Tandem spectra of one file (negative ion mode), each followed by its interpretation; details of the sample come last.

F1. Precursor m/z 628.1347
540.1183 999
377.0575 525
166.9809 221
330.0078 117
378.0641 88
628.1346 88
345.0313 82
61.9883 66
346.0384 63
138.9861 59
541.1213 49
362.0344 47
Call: Candidate ion formulas, none certain: C26H30NO15S- 0.82. If right, neutral C26H31NO15S, [M-H]-. If C26H30NO15S-: peaks explained: 540.1183 C23H26NO12S-, 378.0641 C17H16NO7S-, 377.0575 C10H17O15-, 362.0344 C16H12NO7S-, 346.0384 C16H12NO6S-, 345.0313 C9H13O14-, 330.0078 C15H8NO6S-. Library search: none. CE 27.5.

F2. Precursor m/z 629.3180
59.0138 999 C2H3O2-
527.2865 135 C27H43O10-
71.0138 128 C3H3O2-
80.9652 124
509.2766 116 C27H41O9-
61.9884 94
101.0244 91 C4H5O3-
569.2969 89 C29H45O11- (loss of C2H4O2)
89.0245 58 C3H5O3-
73.0296 56 C3H5O2-
85.0296 51 C4H5O2-
113.0245 49 C5H5O3-
Call: Tentative composition C31H49O13-. (p = 0.63). CE 27.5.

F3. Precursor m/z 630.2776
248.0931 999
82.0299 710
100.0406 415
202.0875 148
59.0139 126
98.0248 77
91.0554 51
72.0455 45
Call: Candidate ion formulas, none certain: C29H44NO14- 0.80. If C29H44NO14-: fragment formulas: 248.0931 C13H14NO4-, 202.0875 C12H12NO2-, 100.0406 C4H6NO2-, 98.0248 C4H4NO2-, 91.0554 C7H7-, 82.0299 C4H4NO-, 72.0455 C3H6NO-, 59.0139 C2H3O2-. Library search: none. CE 27.5.

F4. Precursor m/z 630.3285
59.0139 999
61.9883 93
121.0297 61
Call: Candidate ion formulas, none certain: C34H48NO10- 0.78. If right, neutral C34H49NO10, [M-H]-. If C34H48NO10-: peaks explained: 121.0297 C7H5O2-, 59.0139 C2H3O2-. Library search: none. CE 27.5.

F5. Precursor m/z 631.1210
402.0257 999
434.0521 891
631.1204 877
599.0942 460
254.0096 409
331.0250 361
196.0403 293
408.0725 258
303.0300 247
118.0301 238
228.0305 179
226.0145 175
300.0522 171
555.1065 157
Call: Precursor loses CH4O to 599.0942. No confident formula. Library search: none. CE 27.5.

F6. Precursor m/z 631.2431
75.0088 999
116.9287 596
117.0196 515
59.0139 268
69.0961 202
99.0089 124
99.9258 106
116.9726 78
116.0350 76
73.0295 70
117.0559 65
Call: Small ions: 117.0559 C5H9O3-, 117.0196 C4H5O4-, 116.0350 C4H6NO3-, 99.0089 C4H3O3-, 75.0088 C2H3O3-, 73.0295 C3H5O2-, 59.0139 C2H3O2-. No confident formula. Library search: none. CE 27.5.

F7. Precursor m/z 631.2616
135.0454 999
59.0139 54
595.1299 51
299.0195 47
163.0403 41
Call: Candidate ion formulas, none certain: C29H43O15- 0.81. If C29H43O15-: assigned ions: 163.0403 C9H7O3-, 135.0454 C8H7O2-, 59.0139 C2H3O2-. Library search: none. CE 27.5.

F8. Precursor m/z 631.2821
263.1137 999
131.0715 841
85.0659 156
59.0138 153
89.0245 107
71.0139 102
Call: Candidate ion formulas, none certain: C26H47O17- 0.89. If C26H47O17-: main product ions: 263.1137 C11H19O7-, 131.0715 C6H11O3-, 89.0245 C3H5O3-, 85.0659 C5H9O-, 71.0139 C3H3O2-, 59.0138 C2H3O2-. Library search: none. CE 27.5.

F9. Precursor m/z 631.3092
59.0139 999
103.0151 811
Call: Small ions: 59.0139 C2H3O2-. No confident formula. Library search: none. CE 27.5.

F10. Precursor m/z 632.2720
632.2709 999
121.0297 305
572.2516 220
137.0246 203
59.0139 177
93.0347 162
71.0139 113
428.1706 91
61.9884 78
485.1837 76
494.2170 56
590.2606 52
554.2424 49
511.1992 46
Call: Precursor loses C2H2O to 590.2606, C2H4O2 to 572.2516. Small ions: 93.0347 C6H5O-, 71.0139 C3H3O2-, 59.0139 C2H3O2-. Possible markers: 93.0347 (phenolate). Candidate ion formulas, none certain: C32H42NO12- 0.33. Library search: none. CE 27.5.

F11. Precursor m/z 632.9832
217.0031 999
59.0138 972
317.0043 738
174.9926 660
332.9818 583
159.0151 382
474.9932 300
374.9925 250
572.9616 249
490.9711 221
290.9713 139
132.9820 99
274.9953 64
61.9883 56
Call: Precursor loses C2H4O2 to 572.9616. Small ions: 59.0138 C2H3O2-. No confident formula. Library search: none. CE 27.5.

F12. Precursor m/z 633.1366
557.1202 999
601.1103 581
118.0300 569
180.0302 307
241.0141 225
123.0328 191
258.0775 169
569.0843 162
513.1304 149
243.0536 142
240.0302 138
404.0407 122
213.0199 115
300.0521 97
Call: Precursor loses CH4O to 601.1103. Candidate ion formulas, none certain: C31H25N2O13- 0.14. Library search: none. CE 27.5.

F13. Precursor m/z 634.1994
429.1405 999 C19H25O11-
205.0507 304 C11H9O4-
190.0274 248 C10H6O4-•
96.9603 212
69.0792 87
473.1650 71 C21H29O12-
175.0035 66
175.0399 62 C10H7O3-
59.0138 55 C2H3O2-
430.1426 54
223.0616 45 C11H11O5-
160.0171 43
Call: Tentative composition C26H36NO17-. (p = 0.60). CE 27.5.

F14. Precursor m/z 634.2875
59.0138 999 C2H3O2-
Call: Tentative composition C32H44NO12-. (p = 0.65). CE 27.5.

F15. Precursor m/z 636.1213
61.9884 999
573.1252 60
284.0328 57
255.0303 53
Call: Candidate ion formulas, none certain: C27H26NO17- 0.73. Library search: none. CE 27.5.

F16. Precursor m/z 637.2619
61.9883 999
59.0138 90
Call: Small ions: 59.0138 C2H3O2-. Candidate ion formulas, none certain: C30H41N2O13- 0.23. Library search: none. CE 27.5.

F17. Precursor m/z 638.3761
638.3764 999 C30H56NO13- (precursor)
464.2866 489 C22H42NO9-
465.2711 305 C22H41O10-
59.0138 275 C2H3O2-
85.0295 220 C4H5O2-
101.0246 206 C4H5O3-
71.0138 196 C3H3O2-
73.0295 173 C3H5O2-
87.0453 149 C4H7O2-
143.0715 126 C7H11O3-
61.9883 100
113.0246 90 C5H5O3-
608.3646 87 C29H54NO12- (loss of CH2O)
89.0245 83 C3H5O3-
Call: Tentative composition C30H56NO13-. (p = 0.83). CE 27.5.

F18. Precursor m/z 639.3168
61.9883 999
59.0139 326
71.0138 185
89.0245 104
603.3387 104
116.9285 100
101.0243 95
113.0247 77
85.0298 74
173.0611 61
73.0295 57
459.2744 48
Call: Small ions: 113.0247 C5H5O3-, 101.0243 C4H5O3-, 89.0245 C3H5O3-, 85.0298 C4H5O2-, 73.0295 C3H5O2-, 71.0138 C3H3O2-, 59.0139 C2H3O2-. No confident formula. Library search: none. CE 27.5.

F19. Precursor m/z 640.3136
59.0139 999 C2H3O2-
61.9883 102
Call: Tentative composition C36H42N5O6-. (p = 0.66). CE 27.5.

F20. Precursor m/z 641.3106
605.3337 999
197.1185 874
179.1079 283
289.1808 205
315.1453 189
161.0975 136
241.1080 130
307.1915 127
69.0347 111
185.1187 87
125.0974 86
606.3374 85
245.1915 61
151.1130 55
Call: Precursor loses HCl to 605.3337. Small ions: 151.1130 C10H15O-, 125.0974 C8H13O-, 69.0347 C4H5O-. No confident formula. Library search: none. CE 27.5.

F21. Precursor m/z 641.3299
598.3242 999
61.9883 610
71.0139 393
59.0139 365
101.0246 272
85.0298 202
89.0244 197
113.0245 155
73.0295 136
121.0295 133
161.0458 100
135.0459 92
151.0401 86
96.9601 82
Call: Precursor loses HNCO to 598.3242. Small ions: 161.0458 C6H9O5-, 113.0245 C5H5O3-, 101.0246 C4H5O3-, 89.0244 C3H5O3-, 85.0298 C4H5O2-, 73.0295 C3H5O2-, 71.0139 C3H3O2-, 59.0139 C2H3O2-. Possible markers: 113.0245 (hexuronic acid or hexose fragment), 89.0244 (lactate). Candidate ion formulas, none certain: C31H49N2O12- 0.18. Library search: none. CE 27.5.

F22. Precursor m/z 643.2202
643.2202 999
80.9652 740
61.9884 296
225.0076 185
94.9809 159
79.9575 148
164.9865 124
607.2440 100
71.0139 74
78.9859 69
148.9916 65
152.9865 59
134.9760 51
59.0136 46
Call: Precursor loses HCl to 607.2440. Small ions: 71.0139 C3H3O2-, 59.0136 C2H3O2-. No confident formula. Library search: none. CE 27.5.

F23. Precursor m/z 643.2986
209.1185 999 C12H17O3-
179.0716 262 C10H11O3-
643.2975 236 C31H47O14- (precursor)
135.0818 177 C9H11O-
59.0139 176 C2H3O2-
227.1288 145 C12H19O4-
253.0929 124 C9H17O8-
207.1028 103 C12H15O3-
61.9884 101
80.9652 98
83.0503 94 C5H7O-
181.0875 83 C10H13O3-
71.0139 82 C3H3O2-
625.2878 80 C31H45O13- (loss of H2O)
Call: Tentative composition C31H47O14-. (p = 0.76). CE 27.5.

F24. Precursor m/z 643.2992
643.3005 999 C31H47O14- (precursor)
209.1187 613 C12H17O3-
80.9652 557
207.1029 366 C12H15O3-
79.9575 336
59.0138 290 C2H3O2-
181.0873 256 C10H13O3-
109.0660 189 C7H9O-
82.9544 188
225.1138 186 C12H17O4-
179.0716 155 C10H11O3-
225.0085 149
253.0938 149 C9H17O8-
71.0138 137 C3H3O2-
Call: Likely formula C31H48O14 ([M-H]-, ion C31H47O14-). (p = 0.73). CE 27.5.

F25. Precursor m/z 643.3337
197.1184 999 C11H17O3-
209.1183 766 C12H17O3-
227.1293 105 C12H19O4-
253.0927 80 C9H17O8-
59.0138 72 C2H3O2-
96.9600 56
169.1231 53 C10H17O2-
433.2082 44 C20H33O10-
Call: Likely formula C32H52O13 ([M-H]-, ion C32H51O13-). (p = 0.72). CE 27.5.

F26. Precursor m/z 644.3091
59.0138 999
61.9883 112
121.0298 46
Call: Small ions: 59.0138 C2H3O2-. Candidate ion formulas, none certain: C35H50NO6S2- 0.25; C34H46NO11- 0.14. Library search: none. CE 27.5.

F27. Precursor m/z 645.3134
209.1185 999 C12H17O3-
181.0873 429 C10H13O3-
59.0139 206 C2H3O2-
83.0503 132 C5H7O-
227.1291 132 C12H19O4-
253.0931 98 C9H17O8-
71.0139 57 C3H3O2-
101.0245 50 C4H5O3-
199.0981 45 C10H15O4-
135.0818 42 C9H11O-
Call: Tentative composition C31H49O14-. (p = 0.81). CE 27.5.

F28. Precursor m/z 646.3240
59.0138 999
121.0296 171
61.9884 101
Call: Candidate ion formulas, none certain: C34H48NO11- 0.62. If C34H48NO11-: peaks explained: 121.0296 C7H5O2-, 59.0138 C2H3O2-. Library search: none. CE 27.5.

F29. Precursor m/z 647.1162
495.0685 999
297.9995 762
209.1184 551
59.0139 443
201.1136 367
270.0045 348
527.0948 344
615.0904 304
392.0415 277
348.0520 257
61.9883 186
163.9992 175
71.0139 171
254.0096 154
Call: Precursor loses CH4O to 615.0904. Small ions: 71.0139 C3H3O2-, 59.0139 C2H3O2-. No confident formula. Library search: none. CE 27.5.

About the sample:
Study organism: Aconitum carmichaelii
Instrument: Q Exactive
Project: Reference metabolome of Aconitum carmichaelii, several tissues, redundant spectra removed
